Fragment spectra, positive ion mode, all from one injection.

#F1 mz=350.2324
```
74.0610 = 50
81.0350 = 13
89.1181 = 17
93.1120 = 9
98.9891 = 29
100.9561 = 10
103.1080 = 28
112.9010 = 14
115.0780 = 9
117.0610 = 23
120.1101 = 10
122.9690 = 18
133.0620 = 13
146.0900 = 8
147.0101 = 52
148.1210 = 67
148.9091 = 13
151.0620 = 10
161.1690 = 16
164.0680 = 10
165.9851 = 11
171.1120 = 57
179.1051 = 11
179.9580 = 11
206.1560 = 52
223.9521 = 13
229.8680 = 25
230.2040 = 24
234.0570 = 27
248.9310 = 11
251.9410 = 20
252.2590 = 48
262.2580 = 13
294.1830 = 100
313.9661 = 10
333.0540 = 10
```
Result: Tentative composition C20H32NO4+. Much of the strong signal is not assigned to this ion. RT = 48.0 min

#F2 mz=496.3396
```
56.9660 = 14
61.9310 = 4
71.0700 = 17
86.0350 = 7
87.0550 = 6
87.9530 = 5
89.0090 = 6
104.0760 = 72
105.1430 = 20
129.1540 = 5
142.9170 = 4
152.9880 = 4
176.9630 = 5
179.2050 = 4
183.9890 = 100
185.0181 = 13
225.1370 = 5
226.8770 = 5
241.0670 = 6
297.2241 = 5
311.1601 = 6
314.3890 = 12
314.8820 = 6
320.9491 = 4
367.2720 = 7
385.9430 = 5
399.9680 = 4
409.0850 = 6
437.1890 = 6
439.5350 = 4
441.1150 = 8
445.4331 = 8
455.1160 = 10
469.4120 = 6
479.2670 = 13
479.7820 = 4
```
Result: Composition C24H51NO7P+; not identified further. A better scan would help confirm this. RT = 48.0 min

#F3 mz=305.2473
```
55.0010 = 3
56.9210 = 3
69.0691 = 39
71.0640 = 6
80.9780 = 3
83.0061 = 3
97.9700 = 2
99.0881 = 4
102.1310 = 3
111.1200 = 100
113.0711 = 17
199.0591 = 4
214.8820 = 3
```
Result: Tentative composition C20H33O2+. Much of the strong signal is not assigned to this ion. RT = 48.0 min

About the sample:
Organism or sample type: Homo sapiens
Acquired on: Orbitrap Eclipse
Method: MS/MS in quadrupole linear ion trap
Material: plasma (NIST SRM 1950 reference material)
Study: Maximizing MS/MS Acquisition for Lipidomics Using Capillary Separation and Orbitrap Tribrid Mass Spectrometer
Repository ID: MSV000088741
